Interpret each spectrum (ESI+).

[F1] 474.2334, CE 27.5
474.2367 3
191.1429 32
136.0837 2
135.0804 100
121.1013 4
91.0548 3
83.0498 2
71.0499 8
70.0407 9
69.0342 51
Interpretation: Formula candidates: C22H36NO10+ (score 0.81, explains 82%). If right, neutral C22H32O10, [M+NH4]+. Under C22H36NO10+: fragments: 191.1429 C13H19O+, 135.0804 C9H11O+, 121.1013 C9H13+, 71.0499 C4H7O+, 69.0342 C4H5O+.

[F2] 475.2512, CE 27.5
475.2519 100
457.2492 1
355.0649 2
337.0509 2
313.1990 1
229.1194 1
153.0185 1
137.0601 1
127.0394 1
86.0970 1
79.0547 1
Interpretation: Precursor loses C6H10O5 to 313.1990. Low-mass fragments fit 137.0601 C8H9O2+, 127.0394 C6H7O3+, 86.0970 C5H12N+, 79.0547 C6H7+.

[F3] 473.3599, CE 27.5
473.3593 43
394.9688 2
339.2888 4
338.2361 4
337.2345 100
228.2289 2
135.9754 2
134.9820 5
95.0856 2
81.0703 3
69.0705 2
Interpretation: Formula candidates: C28H50NaO4+ (score 0.11, explains 64%); C25H49N2O6+ (score 0.08, explains 69%).

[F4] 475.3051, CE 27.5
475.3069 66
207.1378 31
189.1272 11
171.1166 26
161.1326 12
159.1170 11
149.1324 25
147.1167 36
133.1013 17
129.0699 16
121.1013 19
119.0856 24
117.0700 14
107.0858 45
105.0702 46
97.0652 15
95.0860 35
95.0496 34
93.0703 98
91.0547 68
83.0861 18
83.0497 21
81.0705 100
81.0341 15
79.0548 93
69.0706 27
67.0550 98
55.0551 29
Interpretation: Ion formula probably C28H43O6+.
Peaks:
  475.3069 = C28H43O6+ precursor
  207.1378 = C13H19O2+
  189.1272 = C13H17O+
  171.1166 = C13H15+
  161.1326 = C12H17+
  159.1170 = C12H15+
  149.1324 = C11H17+
  147.1167 = C11H15+
  133.1013 = C10H13+
  129.0699 = C10H9+
  121.1013 = C9H13+
  119.0856 = C9H11+
  117.0700 = C9H9+
  107.0858 = C8H11+
  105.0702 = C8H9+
  97.0652 = C6H9O+
  95.0860 = C7H11+
  95.0496 = C6H7O+
  93.0703 = C7H9+
  91.0547 = C7H7+
  83.0861 = C6H11+
  83.0497 = C5H7O+
  81.0705 = C6H9+
  81.0341 = C5H5O+
  79.0548 = C6H7+
  69.0706 = C5H9+
  67.0550 = C5H7+
  55.0551 = C4H7+

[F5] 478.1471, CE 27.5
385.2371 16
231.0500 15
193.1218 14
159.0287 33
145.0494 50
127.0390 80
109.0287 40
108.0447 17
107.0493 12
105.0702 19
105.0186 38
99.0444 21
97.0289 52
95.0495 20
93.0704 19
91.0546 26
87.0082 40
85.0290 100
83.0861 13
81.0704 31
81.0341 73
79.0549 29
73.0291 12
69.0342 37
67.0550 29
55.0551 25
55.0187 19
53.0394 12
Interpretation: Formula candidates: C24H23F3NO6+ (score 0.48, explains 92%); C24H25NNaO8+ (score 0.17, explains 92%). Low-mass fragments fit 127.0390 C6H7O3+, 109.0287 C6H5O2+, 108.0447 C6H6NO+, 107.0493 C7H7O+, 105.0702 C8H9+, 105.0186 C3H5O4+, 99.0444 C5H7O2+, 97.0289 C5H5O2+, 95.0495 C6H7O+, 93.0704 C7H9+, 91.0546 C7H7+, 87.0082 C3H3O3+, 85.0290 C4H5O2+, 83.0861 C6H11+, 81.0704 C6H9+, 81.0341 C5H5O+, 79.0549 C6H7+, 73.0291 C3H5O2+, 69.0342 C4H5O+, 67.0550 C5H7+.

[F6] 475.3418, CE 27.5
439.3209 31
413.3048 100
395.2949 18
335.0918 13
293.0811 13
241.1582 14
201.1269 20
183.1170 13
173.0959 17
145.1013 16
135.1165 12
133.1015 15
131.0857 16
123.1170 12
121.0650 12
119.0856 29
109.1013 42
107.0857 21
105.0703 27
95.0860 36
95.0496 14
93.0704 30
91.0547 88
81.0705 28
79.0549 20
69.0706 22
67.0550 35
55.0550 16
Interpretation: Ion formula probably C29H47O5+.
Peaks:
  439.3209 = C29H43O3+ (loss of 2 H2O)
  413.3048 = C27H41O3+ (loss of C2H6O2)
  395.2949 = C27H39O2+ (loss of C2H8O3)
  241.1582 = C17H21O+
  201.1269 = C14H17O+
  183.1170 = C14H15+
  173.0959 = C12H13O+
  145.1013 = C11H13+
  135.1165 = C10H15+
  133.1015 = C10H13+
  131.0857 = C10H11+
  123.1170 = C9H15+
  121.0650 = C8H9O+
  119.0856 = C9H11+
  109.1013 = C8H13+
  107.0857 = C8H11+
  105.0703 = C8H9+
  95.0860 = C7H11+
  95.0496 = C6H7O+
  93.0704 = C7H9+
  91.0547 = C7H7+
  81.0705 = C6H9+
  79.0549 = C6H7+
  69.0706 = C5H9+
  67.0550 = C5H7+
  55.0550 = C4H7+

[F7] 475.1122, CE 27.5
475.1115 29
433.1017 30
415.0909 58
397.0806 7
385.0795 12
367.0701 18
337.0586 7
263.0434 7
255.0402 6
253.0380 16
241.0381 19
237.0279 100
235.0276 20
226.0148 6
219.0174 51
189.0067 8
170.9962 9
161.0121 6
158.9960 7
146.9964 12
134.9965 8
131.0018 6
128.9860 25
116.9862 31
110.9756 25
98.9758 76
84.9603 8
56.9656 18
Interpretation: Likely calcium adduct ion: CaC18H27O12+.

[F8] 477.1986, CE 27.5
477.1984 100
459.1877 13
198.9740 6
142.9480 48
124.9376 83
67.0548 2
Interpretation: Formula candidates: C22H39O5P2S+ (score 0.08, explains 74%). Precursor loses H2O to 459.1877.

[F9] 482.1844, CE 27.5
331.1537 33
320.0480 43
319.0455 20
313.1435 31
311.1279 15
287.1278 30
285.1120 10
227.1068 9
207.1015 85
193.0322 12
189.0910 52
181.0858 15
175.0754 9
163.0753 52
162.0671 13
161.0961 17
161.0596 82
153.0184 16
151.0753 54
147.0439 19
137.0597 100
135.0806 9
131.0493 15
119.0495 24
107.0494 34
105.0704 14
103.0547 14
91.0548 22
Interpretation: Ion formula probably C23H32NO8S+.
Peaks:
  331.1537 = C19H23O5+
  319.0455 = C15H11O8+
  313.1435 = C19H21O4+
  311.1279 = C19H19O4+
  287.1278 = C17H19O4+
  285.1120 = C17H17O4+
  227.1068 = C15H15O2+
  207.1015 = C12H15O3+
  193.0322 = C10H9O2S+
  189.0910 = C12H13O2+
  181.0858 = C10H13O3+
  175.0754 = C11H11O2+
  163.0753 = C10H11O2+
  162.0671 = C10H10O2+•
  161.0961 = C11H13O+
  161.0596 = C10H9O2+
  153.0184 = C7H5O4+
  151.0753 = C9H11O2+
  147.0439 = C9H7O2+
  137.0597 = C8H9O2+
  135.0806 = C9H11O+
  131.0493 = C9H7O+
  119.0495 = C8H7O+
  107.0494 = C7H7O+
  105.0704 = C8H9+
  103.0547 = C8H7+
  91.0548 = C7H7+

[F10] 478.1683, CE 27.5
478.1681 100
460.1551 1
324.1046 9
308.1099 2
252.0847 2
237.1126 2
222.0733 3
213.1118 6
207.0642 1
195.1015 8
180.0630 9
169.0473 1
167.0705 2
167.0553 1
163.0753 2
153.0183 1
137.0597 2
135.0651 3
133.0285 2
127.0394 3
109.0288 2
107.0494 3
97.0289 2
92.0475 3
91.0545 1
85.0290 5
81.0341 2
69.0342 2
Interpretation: Formula candidates: C21H29NNaO10+ (score 0.64, explains 100%). If right, neutral C21H29NO10, [M+Na]+. Under C21H29NNaO10+: main product ions: 324.1046 C13H19NNaO7+, 308.1099 C13H19NNaO6+, 252.0847 C10H15NNaO5+, 237.1126 C13H17O4+, 222.0733 C9H13NNaO4+, 213.1118 C11H17O4+, 195.1015 C11H15O3+, 180.0630 C7H11NNaO3+, 169.0473 C6H10NaO4+, 167.0705 C9H11O3+, 167.0553 C5H11O6+, 163.0753 C10H11O2+, 153.0183 C7H5O4+, 137.0597 C8H9O2+, 135.0651 C5H11O4+, 133.0285 C8H5O2+, 127.0394 C6H7O3+, 109.0288 C6H5O2+, 107.0494 C7H7O+, 97.0289 C5H5O2+, 92.0475 C4H7NNa+, 91.0545 C7H7+, 85.0290 C4H5O2+, 81.0341 C5H5O+, 69.0342 C4H5O+.

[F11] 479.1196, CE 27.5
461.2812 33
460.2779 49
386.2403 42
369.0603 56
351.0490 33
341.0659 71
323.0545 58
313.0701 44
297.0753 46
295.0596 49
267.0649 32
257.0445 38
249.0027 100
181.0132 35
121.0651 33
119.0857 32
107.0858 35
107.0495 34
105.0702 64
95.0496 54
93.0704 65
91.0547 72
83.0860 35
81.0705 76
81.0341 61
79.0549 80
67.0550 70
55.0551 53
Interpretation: Formula candidates: C22H23O12+ (score 0.37, explains 76%). Low-mass fragments fit 121.0651 C8H9O+, 119.0857 C9H11+, 107.0858 C8H11+, 107.0495 C7H7O+, 105.0702 C8H9+, 95.0496 C6H7O+, 93.0704 C7H9+, 91.0547 C7H7+, 83.0860 C6H11+, 81.0705 C6H9+, 81.0341 C5H5O+, 79.0549 C6H7+.

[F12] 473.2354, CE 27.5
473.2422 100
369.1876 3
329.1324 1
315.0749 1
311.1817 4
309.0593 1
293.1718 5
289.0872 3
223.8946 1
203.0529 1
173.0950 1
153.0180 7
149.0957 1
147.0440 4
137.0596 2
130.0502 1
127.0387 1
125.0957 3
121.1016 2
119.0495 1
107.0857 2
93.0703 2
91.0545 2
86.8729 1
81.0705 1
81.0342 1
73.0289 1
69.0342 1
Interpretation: Precursor loses C6H10O5 to 311.1817, C6H12O6 to 293.1718. Low-mass fragments fit 130.0502 C5H8NO3+, 121.1016 C9H13+, 107.0857 C8H11+, 93.0703 C7H9+, 91.0545 C7H7+, 81.0705 C6H9+, 81.0342 C5H5O+, 73.0289 C3H5O2+, 69.0342 C4H5O+.

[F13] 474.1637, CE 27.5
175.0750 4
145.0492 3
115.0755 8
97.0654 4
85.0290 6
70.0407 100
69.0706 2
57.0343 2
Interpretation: Ion formula probably C20H29ClN3O8+.
Peaks:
  115.0755 = C6H11O2+
  97.0654 = C6H9O+
  85.0290 = C4H5O2+
Chance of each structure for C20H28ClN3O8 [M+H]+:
  CC(C)(CO)C(OC1OC(CO)C(O)C(O)C1O)C(Oc1ccc(Cl)cc1)n1cncn1 (in silico), p=0.14
  CC(C)(COC1OC(CO)C(O)C(O)C1O)C(O)C(Oc1ccc(Cl)cc1)n1cncn1, p=0.07
  none of these, p=0.79

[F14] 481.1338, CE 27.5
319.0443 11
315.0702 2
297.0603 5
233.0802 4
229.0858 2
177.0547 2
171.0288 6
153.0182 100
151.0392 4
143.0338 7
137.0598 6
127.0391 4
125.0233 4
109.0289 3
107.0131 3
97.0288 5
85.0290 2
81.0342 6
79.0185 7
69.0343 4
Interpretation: C22H25O12+; most likely C22H24O12 as [M+H]+. No structure assigned.
Peaks:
  319.0443 = C15H11O8+
  297.0603 = C13H13O8+
  171.0288 = C7H7O5+
  153.0182 = C7H5O4+
  143.0338 = C6H7O4+
  137.0598 = C8H9O2+
  125.0233 = C6H5O3+
  97.0288 = C5H5O2+
  81.0342 = C5H5O+
  79.0185 = C5H3O+

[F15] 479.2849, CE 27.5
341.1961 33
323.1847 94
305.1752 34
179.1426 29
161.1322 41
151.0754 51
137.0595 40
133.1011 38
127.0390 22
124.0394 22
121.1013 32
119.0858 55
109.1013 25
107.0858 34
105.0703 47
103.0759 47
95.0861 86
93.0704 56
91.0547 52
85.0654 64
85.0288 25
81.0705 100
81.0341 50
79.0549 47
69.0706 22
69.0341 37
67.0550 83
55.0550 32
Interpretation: Low-mass fragments fit 161.1322 C12H17+, 133.1011 C10H13+, 127.0390 C6H7O3+, 124.0394 C6H6NO2+, 121.1013 C9H13+, 119.0858 C9H11+, 109.1013 C8H13+, 107.0858 C8H11+, 105.0703 C8H9+, 103.0759 C5H11O2+, 95.0861 C7H11+, 93.0704 C7H9+, 91.0547 C7H7+, 85.0654 C5H9O+, 85.0288 C4H5O2+, 81.0705 C6H9+, 81.0341 C5H5O+, 79.0549 C6H7+, 69.0341 C4H5O+, 55.0550 C4H7+.

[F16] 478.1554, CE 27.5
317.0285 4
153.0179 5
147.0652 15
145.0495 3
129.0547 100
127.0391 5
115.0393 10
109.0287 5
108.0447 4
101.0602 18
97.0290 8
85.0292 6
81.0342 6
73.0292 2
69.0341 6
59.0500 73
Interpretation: Ion formula probably C19H28NO13+.
Peaks:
  153.0179 = C7H5O4+
  147.0652 = C6H11O4+
  129.0547 = C6H9O3+
  127.0391 = C6H7O3+
  115.0393 = C5H7O3+
  109.0287 = C6H5O2+
  101.0602 = C5H9O2+
  97.0290 = C5H5O2+
  85.0292 = C4H5O2+
  81.0342 = C5H5O+
  69.0341 = C4H5O+
  59.0500 = C3H7O+

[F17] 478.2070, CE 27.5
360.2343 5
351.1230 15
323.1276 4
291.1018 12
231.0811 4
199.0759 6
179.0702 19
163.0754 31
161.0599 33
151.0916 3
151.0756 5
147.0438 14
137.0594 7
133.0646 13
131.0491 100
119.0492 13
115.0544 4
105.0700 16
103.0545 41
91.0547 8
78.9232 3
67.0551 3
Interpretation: Tentatively COc1cc(C(O)C(COC(C)=O)Oc2ccc(C=CCOC(C)=O)cc2OC)ccc1O (C24H28O9, [M+NH4]+). Class: Phenols.
Peaks:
  351.1230 = C21H19O5+
  231.0811 = C17H11O+
  199.0759 = C13H11O2+
  179.0702 = C10H11O3+
  163.0754 = C10H11O2+
  161.0599 = C10H9O2+
  151.0756 = C9H11O2+
  147.0438 = C9H7O2+
  137.0594 = C8H9O2+
  133.0646 = C9H9O+
  131.0491 = C9H7O+
  119.0492 = C8H7O+
  105.0700 = C8H9+
  103.0545 = C8H7+
  91.0547 = C7H7+
Chance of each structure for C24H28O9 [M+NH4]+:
  COc1cc(C(O)C(COC(C)=O)Oc2ccc(C=CCOC(C)=O)cc2OC)ccc1O, p=0.53
  COc1cc(C(O)C(COC(C)=O)Oc2ccc(C=CCOC(C)=O)cc2)cc(OC)c1O, p=0.03
  none of these, p=0.44

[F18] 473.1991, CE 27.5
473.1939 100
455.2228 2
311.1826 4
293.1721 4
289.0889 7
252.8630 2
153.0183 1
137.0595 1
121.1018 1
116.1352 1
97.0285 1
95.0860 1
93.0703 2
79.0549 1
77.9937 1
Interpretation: Formula candidates: C20H34NaO11+ (score 0.65, explains 75%). If right, neutral C20H34O11, [M+Na]+. Under C20H34NaO11+: peaks explained: 311.1826 C15H28NaO5+, 293.1721 C15H26NaO4+, 289.0889 C10H18NaO8+, 153.0183 C7H5O4+, 137.0595 C8H9O2+, 121.1018 C9H13+, 97.0285 C5H5O2+, 95.0860 C7H11+, 93.0703 C7H9+, 79.0549 C6H7+.

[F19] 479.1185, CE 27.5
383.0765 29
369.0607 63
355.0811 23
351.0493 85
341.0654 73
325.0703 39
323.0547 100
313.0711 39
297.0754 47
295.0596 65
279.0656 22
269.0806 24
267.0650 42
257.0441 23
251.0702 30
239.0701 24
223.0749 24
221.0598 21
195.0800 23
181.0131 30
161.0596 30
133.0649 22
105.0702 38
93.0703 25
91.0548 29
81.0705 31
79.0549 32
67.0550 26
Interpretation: Ion formula probably C22H23O12+.
Peaks:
  383.0765 = C20H15O8+ (loss of C2H8O4)
  369.0607 = C19H13O8+
  355.0811 = C19H15O7+
  351.0493 = C19H11O7+
  341.0654 = C18H13O7+
  325.0703 = C18H13O6+
  313.0711 = C17H13O6+
  297.0754 = C17H13O5+
  295.0596 = C17H11O5+
  279.0656 = C17H11O4+
  269.0806 = C16H13O4+
  267.0650 = C16H11O4+
  257.0441 = C14H9O5+
  251.0702 = C16H11O3+
  239.0701 = C15H11O3+
  223.0749 = C15H11O2+
  221.0598 = C15H9O2+
  195.0800 = C14H11O+
  181.0131 = C8H5O5+
  161.0596 = C10H9O2+
  133.0649 = C9H9O+
  105.0702 = C8H9+
  93.0703 = C7H9+
  91.0548 = C7H7+
  81.0705 = C6H9+
  79.0549 = C6H7+
  67.0550 = C5H7+

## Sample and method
Source given for the study: Stachyurus yunnanensis
Mass spectrometer: Q Exactive
Study: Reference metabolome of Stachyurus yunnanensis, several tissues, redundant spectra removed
